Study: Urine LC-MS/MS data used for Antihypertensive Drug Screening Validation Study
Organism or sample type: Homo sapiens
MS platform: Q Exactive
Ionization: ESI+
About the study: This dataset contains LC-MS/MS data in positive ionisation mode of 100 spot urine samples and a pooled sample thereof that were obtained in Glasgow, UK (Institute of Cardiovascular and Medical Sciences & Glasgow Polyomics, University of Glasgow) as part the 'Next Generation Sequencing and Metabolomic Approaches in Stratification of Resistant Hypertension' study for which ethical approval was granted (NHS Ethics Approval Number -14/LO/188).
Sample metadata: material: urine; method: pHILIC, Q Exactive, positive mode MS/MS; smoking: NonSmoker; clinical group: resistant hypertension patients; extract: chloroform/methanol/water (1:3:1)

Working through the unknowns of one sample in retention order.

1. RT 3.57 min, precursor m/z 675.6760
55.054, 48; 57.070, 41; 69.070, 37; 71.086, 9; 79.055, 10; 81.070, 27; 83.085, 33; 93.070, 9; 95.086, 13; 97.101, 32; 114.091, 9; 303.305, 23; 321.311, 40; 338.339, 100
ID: Possibly a dimer of the ion at 338.339. Low-mass fragments fit 114.091 C6H12NO+, 97.101 C7H13+, 95.086 C7H11+, 93.070 C7H9+, 83.085 C6H11+, 81.070 C6H9+, 79.055 C6H7+, 71.086 C5H11+, 69.070 C5H9+, 57.070 C4H9+, 55.054 C4H7+. No confident formula. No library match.

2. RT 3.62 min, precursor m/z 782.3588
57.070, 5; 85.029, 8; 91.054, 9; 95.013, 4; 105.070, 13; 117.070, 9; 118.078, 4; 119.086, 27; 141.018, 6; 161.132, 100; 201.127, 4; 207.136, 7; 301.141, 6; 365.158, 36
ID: Low-mass fragments fit 141.018 C6H5O4+, 119.086 C9H11+, 117.070 C9H9+, 105.070 C8H9+, 91.054 C7H7+, 85.029 C4H5O2+. No confident formula. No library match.

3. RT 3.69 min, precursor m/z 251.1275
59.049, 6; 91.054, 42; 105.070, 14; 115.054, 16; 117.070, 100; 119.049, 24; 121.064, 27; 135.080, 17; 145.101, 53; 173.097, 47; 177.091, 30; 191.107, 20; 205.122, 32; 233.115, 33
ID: Low-mass fragments fit 145.101 C11H13+, 119.049 C8H7O+, 117.070 C9H9+, 115.054 C9H7+, 91.054 C7H7+, 59.049 C3H7O+. Possible markers: 91.054 (benzyl or tropylium). No confident formula. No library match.

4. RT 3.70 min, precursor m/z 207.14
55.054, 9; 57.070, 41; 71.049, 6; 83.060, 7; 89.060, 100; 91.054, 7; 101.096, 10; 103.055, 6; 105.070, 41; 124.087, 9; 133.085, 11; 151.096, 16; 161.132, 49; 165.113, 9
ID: Low-mass fragments fit 105.070 C8H9+, 89.060 C4H9O2+, 71.049 C4H7O+, 57.070 C4H9+, 55.054 C4H7+. Possible markers: 89.060 (polyethylene glycol unit). No confident formula. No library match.

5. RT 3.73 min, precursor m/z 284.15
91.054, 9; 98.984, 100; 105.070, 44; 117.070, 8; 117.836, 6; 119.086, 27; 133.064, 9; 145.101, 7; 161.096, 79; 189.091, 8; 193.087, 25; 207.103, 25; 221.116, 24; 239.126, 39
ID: Low-mass fragments fit 145.101 C11H13+, 119.086 C9H11+, 105.070 C8H9+, 91.054 C7H7+. No confident formula. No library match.

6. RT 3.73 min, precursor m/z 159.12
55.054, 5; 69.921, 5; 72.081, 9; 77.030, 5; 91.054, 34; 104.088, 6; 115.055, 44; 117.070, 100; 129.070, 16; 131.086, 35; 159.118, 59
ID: No confident formula. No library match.

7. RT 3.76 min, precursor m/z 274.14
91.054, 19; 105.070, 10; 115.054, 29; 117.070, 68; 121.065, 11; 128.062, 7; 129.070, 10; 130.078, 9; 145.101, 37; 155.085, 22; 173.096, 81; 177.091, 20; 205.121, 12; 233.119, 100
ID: Low-mass fragments fit 145.101 C11H13+, 121.065 C8H9O+, 117.070 C9H9+, 105.070 C8H9+, 91.054 C7H7+. Possible markers: 91.054 (benzyl or tropylium). No confident formula. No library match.

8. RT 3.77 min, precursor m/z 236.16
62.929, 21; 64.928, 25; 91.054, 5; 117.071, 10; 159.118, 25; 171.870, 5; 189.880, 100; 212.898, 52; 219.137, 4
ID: Reads as inorganic or metal-containing ion. Estimated probability 0.80.

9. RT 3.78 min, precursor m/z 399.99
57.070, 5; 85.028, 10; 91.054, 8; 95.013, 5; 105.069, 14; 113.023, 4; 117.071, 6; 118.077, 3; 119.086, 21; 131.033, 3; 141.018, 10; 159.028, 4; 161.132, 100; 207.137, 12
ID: Low-mass fragments fit 141.018 C6H5O4+, 119.086 C9H11+, 105.069 C8H9+, 91.054 C7H7+, 85.028 C4H5O2+, 57.070 C4H9+. No confident formula. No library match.

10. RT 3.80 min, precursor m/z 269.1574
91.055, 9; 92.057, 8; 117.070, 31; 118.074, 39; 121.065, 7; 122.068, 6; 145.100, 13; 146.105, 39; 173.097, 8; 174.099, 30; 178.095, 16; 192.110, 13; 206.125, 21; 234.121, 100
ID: Low-mass fragments fit 121.065 C8H9O+, 91.055 C7H7+. No confident formula. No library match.

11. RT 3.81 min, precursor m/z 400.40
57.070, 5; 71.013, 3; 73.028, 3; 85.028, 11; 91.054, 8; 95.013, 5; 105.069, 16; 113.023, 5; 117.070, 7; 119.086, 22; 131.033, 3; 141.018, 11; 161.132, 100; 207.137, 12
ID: Low-mass fragments fit 141.018 C6H5O4+, 119.086 C9H11+, 105.069 C8H9+, 95.013 C5H3O2+, 91.054 C7H7+, 85.028 C4H5O2+. No confident formula. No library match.

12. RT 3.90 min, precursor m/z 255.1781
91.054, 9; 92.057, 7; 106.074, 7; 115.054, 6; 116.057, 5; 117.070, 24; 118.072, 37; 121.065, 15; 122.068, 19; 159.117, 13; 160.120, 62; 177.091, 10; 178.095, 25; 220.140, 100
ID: No confident formula. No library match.

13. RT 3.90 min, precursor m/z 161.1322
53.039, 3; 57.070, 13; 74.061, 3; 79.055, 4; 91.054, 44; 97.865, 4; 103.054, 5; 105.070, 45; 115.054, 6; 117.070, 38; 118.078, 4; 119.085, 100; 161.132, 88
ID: Low-mass fragments fit 119.085 C9H11+, 117.070 C9H9+, 105.070 C8H9+, 91.054 C7H7+, 57.070 C4H9+. Possible markers: 91.054 (benzyl or tropylium). No confident formula. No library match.

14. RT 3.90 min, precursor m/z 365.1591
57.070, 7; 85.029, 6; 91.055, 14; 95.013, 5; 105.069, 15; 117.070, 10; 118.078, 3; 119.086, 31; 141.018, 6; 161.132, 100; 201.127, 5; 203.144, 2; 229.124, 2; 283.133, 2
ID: Low-mass fragments fit 141.018 C6H5O4+, 119.086 C9H11+, 117.070 C9H9+, 105.069 C8H9+, 91.055 C7H7+, 85.029 C4H5O2+, 57.070 C4H9+. No confident formula. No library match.

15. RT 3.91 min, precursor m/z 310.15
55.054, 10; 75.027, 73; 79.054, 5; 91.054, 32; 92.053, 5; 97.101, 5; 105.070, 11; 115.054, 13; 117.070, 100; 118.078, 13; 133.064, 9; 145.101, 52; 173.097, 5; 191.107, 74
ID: Low-mass fragments fit 105.070 C8H9+, 97.101 C7H13+, 91.054 C7H7+, 55.054 C4H7+. Possible markers: 91.054 (benzyl or tropylium). No confident formula. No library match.

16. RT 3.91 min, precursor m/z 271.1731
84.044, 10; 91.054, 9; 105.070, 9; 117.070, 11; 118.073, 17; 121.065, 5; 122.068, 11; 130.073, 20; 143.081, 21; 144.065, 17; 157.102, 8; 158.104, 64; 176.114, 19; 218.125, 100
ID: No confident formula. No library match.

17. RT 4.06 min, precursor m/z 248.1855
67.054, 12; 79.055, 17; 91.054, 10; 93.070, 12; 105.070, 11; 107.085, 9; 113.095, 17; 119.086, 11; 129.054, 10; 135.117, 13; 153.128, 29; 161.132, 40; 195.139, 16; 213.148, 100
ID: No confident formula. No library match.

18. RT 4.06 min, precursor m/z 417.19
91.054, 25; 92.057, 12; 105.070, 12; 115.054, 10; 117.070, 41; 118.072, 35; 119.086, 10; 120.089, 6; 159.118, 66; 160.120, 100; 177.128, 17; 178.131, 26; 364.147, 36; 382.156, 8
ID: Low-mass fragments fit 119.086 C9H11+, 115.054 C9H7+, 91.054 C7H7+. Possible markers: 91.054 (benzyl or tropylium). No confident formula. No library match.

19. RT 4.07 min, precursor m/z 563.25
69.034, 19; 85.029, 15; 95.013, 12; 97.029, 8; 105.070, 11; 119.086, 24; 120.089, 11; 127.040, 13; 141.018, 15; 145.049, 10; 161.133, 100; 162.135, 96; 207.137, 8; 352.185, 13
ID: Low-mass fragments fit 145.049 C6H9O4+, 141.018 C6H5O4+, 119.086 C9H11+, 97.029 C5H5O2+, 95.013 C5H3O2+, 85.029 C4H5O2+, 69.034 C4H5O+. No confident formula. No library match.

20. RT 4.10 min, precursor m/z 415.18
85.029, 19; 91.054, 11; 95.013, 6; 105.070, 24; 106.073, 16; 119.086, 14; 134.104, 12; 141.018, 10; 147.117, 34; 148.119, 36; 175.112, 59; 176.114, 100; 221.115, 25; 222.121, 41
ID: Low-mass fragments fit 141.018 C6H5O4+, 119.086 C9H11+, 105.070 C8H9+, 95.013 C5H3O2+, 91.054 C7H7+, 85.029 C4H5O2+. No confident formula. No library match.

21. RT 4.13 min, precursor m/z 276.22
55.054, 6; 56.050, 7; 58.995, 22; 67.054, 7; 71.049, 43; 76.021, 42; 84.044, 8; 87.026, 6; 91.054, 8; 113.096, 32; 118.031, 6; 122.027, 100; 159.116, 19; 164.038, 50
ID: Low-mass fragments fit 71.049 C4H7O+, 67.054 C5H7+, 56.050 C3H6N+, 55.054 C4H7+. No confident formula. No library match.

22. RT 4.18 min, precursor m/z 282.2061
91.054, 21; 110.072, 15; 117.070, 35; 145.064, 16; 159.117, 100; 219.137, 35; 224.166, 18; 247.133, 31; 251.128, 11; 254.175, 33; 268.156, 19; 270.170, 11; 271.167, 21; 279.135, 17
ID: Low-mass fragments fit 91.054 C7H7+. Possible markers: 91.054 (benzyl or tropylium). No confident formula. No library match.

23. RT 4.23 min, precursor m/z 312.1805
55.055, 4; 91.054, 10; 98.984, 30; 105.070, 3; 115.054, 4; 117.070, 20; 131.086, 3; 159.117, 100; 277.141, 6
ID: Low-mass fragments fit 117.070 C9H9+, 91.054 C7H7+. No confident formula. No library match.

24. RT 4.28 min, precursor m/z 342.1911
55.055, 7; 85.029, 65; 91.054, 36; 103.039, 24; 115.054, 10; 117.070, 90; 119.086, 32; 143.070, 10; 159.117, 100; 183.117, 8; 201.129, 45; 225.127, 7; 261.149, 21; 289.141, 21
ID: Low-mass fragments fit 143.070 C7H11O3+, 119.086 C9H11+, 117.070 C9H9+, 115.054 C9H7+, 103.039 C4H7O3+, 91.054 C7H7+, 85.029 C4H5O2+, 55.055 C4H7+. Possible markers: 91.054 (benzyl or tropylium). No confident formula. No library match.

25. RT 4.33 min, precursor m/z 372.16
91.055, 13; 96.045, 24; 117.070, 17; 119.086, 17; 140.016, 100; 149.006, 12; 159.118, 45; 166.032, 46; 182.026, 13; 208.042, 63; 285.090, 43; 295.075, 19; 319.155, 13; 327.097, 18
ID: Low-mass fragments fit 96.045 C5H6NO+, 91.055 C7H7+. No confident formula. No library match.

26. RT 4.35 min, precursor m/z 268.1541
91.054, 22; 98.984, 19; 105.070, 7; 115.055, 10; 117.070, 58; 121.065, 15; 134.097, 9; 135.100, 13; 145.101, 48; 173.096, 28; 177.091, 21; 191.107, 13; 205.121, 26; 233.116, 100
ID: Low-mass fragments fit 134.097 C9H12N+, 121.065 C8H9O+, 117.070 C9H9+, 105.070 C8H9+, 91.054 C7H7+. Possible markers: 91.054 (benzyl or tropylium). No confident formula. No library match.

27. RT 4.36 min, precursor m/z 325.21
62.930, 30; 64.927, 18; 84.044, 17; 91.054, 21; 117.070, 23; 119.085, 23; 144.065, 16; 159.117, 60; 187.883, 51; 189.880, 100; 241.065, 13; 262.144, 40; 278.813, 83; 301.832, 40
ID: Low-mass fragments fit 144.065 C6H10NO3+, 119.085 C9H11+, 117.070 C9H9+, 91.054 C7H7+, 84.044 C4H6NO+. Possible markers: 91.054 (benzyl or tropylium), 84.044 (glutamate or glutamine fragment). No confident formula. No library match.

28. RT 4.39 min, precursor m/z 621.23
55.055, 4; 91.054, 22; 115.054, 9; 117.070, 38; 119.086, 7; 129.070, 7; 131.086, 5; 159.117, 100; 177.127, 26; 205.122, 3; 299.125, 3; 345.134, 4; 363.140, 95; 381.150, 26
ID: Low-mass fragments fit 129.070 C10H9+, 119.086 C9H11+, 117.070 C9H9+, 115.054 C9H7+, 91.054 C7H7+. Possible markers: 91.054 (benzyl or tropylium). No confident formula. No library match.

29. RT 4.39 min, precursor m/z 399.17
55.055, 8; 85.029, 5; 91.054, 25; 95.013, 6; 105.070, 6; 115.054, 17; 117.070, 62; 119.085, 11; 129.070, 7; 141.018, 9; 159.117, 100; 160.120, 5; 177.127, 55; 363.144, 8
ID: Low-mass fragments fit 129.070 C10H9+, 119.085 C9H11+, 117.070 C9H9+, 115.054 C9H7+, 105.070 C8H9+, 95.013 C5H3O2+, 91.054 C7H7+, 85.029 C4H5O2+. Possible markers: 91.054 (benzyl or tropylium). No confident formula. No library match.
